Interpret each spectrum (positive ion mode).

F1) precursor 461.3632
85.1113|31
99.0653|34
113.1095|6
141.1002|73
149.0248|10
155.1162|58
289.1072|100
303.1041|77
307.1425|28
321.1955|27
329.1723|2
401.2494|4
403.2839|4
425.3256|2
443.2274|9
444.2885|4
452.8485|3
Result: The ion is C29H49O4+. This scan alone may not settle the call. Some main peaks are unassigned, so the spectrum may be mixed. RT 19.7 min.

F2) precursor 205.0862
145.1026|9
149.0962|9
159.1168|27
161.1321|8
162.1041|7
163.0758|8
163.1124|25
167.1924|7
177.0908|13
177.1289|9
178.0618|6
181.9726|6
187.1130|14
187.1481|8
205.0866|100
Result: Best ion formula, uncertain: C12H13O3+. This scan alone may not settle the call. RT 19.7 min.

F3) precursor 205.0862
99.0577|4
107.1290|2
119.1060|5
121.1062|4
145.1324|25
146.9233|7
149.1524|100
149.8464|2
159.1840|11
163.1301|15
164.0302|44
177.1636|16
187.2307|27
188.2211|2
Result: Best ion formula, uncertain: C12H13O3+. This scan alone may not settle the call. Some main peaks are unassigned, so the spectrum may be mixed. RT 19.7 min.

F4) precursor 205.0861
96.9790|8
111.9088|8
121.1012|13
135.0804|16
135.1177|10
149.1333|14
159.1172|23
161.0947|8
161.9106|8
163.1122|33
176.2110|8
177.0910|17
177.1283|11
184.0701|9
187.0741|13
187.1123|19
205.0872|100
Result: Best ion formula, uncertain: C12H13O3+. This scan alone may not settle the call. RT 20.0 min.

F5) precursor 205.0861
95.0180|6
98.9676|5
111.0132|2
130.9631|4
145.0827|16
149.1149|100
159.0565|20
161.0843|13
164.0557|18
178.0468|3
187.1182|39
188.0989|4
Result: Best ion formula, uncertain: C12H13O3+. This scan alone may not settle the call. Some main peaks are unassigned, so the spectrum may be mixed. RT 20.0 min.

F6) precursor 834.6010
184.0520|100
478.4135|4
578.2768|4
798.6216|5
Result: Likely formula C48H84NO8P ([M+H]+, ion C48H85NO8P+). Likely class: Glycerophospholipids. This scan alone may not settle the call. RT 20.2 min.

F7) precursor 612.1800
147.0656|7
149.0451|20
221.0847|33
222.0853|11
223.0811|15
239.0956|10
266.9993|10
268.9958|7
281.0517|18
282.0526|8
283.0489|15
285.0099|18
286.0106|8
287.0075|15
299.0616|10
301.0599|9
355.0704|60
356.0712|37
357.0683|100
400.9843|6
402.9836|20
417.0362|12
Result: Fragments with one fitting formula: 149.0451 C5H9O5+, 147.0656 C6H11O4+. Formula: undetermined. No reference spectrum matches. RT 20.4 min.

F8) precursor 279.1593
149.0237|100 [C8H5O3+]
279.1585|6 [precursor]
Result: Likely formula C16H22O4 ([M+H]+, ion C16H23O4+). Likely class: Benzene and substituted derivatives. RT 20.6 min.
Structure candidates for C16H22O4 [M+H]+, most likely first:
  Dibutyl phthalate, CCCCOC(=O)c1ccccc1C(=O)OCCCC (0.28)
  Octyl hydrogen phthalate, CCCCCCCCOC(=O)c1ccccc1C(=O)O (0.08)
  Diisobutyl phthalate, CC(C)COC(=O)c1ccccc1C(=O)OCC(C)C (0.07)
  something else (0.57)

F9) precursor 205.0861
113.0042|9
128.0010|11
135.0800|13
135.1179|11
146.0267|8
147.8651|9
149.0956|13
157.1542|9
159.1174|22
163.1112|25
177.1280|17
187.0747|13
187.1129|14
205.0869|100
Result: Best ion formula, uncertain: C12H13O3+. This scan alone may not settle the call. RT 20.7 min.

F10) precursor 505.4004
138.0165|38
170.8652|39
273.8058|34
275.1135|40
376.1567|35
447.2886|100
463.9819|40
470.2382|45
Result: Best ion formula, uncertain: C30H53N2O4+. This scan alone may not settle the call. Some main peaks are unassigned, so the spectrum may be mixed. RT 20.7 min.

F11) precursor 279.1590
149.0235|100 [C8H5O3+]
279.1559|5
Result: Likely formula C16H22O4 ([M+H]+, ion C16H23O4+). Likely class: Benzene and substituted derivatives. RT 20.8 min.
Structure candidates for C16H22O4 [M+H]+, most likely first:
  Dibutyl phthalate, CCCCOC(=O)c1ccccc1C(=O)OCCCC (0.30)
  Octyl hydrogen phthalate, CCCCCCCCOC(=O)c1ccccc1C(=O)O (0.06)
  Diisobutyl phthalate, CC(C)COC(=O)c1ccccc1C(=O)OCC(C)C (0.05)
  something else (0.59)

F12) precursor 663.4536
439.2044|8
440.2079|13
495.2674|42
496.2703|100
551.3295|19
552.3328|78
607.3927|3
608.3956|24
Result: [M+H]+ of C42H63O4P, probably Tris(2,4-di-tert-butylphenyl)phosphate, CC(C)(C)c1ccc(OP(=O)(Oc2ccc(C(C)(C)C)cc2C(C)(C)C)Oc2ccc(C(C)(C)C)cc2C(C)(C)C)c(C(C)(C)C)c1. RT 20.9 min.

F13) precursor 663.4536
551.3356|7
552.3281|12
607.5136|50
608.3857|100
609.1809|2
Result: The ion is C42H64O4P+. This scan alone may not settle the call. Some main peaks are unassigned, so the spectrum may be mixed. RT 20.9 min.

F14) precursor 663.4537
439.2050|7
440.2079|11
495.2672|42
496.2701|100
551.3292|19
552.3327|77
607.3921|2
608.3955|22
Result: [M+H]+ of C42H63O4P, probably Tris(2,4-di-tert-butylphenyl)phosphate, CC(C)(C)c1ccc(OP(=O)(Oc2ccc(C(C)(C)C)cc2C(C)(C)C)Oc2ccc(C(C)(C)C)cc2C(C)(C)C)c(C(C)(C)C)c1. RT 21.1 min.

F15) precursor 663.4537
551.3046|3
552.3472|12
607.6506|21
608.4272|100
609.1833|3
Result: The ion is C42H64O4P+. This scan alone may not settle the call. RT 21.1 min.

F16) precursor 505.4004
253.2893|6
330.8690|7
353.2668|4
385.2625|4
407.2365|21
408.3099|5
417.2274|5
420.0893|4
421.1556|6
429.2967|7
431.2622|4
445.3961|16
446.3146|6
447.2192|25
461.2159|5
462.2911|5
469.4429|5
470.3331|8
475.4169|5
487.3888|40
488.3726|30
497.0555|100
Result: Best ion formula, uncertain: C30H53N2O4+. RT 21.2 min.

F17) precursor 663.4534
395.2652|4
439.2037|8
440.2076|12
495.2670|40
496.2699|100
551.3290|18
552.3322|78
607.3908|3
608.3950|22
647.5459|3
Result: [M+H]+ of C42H63O4P, probably Tris(2,4-di-tert-butylphenyl)phosphate, CC(C)(C)c1ccc(OP(=O)(Oc2ccc(C(C)(C)C)cc2C(C)(C)C)Oc2ccc(C(C)(C)C)cc2C(C)(C)C)c(C(C)(C)C)c1. RT 21.2 min.

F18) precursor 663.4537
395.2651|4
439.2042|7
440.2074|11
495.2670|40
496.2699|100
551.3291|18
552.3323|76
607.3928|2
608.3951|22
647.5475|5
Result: [M+H]+ of C42H63O4P, probably Tris(2,4-di-tert-butylphenyl)phosphate, CC(C)(C)c1ccc(OP(=O)(Oc2ccc(C(C)(C)C)cc2C(C)(C)C)Oc2ccc(C(C)(C)C)cc2C(C)(C)C)c(C(C)(C)C)c1. RT 21.4 min.

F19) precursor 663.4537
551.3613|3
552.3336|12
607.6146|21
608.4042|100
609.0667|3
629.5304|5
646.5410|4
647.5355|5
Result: The ion is C42H64O4P+. This scan alone may not settle the call. RT 21.4 min.

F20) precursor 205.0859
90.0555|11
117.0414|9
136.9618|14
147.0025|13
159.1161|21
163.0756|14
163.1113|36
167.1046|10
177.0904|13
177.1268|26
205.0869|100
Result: The ion is C12H13O3+. This scan alone may not settle the call. RT 21.4 min.

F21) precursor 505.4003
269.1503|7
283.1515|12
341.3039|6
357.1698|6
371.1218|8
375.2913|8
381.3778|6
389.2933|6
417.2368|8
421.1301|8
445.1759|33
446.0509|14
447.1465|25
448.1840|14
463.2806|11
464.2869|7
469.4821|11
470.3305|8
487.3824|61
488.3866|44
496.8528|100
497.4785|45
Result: Best ion formula, uncertain: C30H53N2O4+. This scan alone may not settle the call. RT 21.6 min.

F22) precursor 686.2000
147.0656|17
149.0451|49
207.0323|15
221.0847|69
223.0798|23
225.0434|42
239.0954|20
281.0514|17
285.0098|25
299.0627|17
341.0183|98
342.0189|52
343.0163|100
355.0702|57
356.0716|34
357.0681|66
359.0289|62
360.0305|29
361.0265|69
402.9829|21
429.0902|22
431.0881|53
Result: Fragments with one fitting formula: 149.0451 C5H9O5+, 147.0656 C6H11O4+. Formula: undetermined. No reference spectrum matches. RT 21.6 min.

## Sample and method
Acquired on: LTQ Velos ETD
Method: LC-MS/MS lipidomics, positive mode
Run type: pooled QC
Data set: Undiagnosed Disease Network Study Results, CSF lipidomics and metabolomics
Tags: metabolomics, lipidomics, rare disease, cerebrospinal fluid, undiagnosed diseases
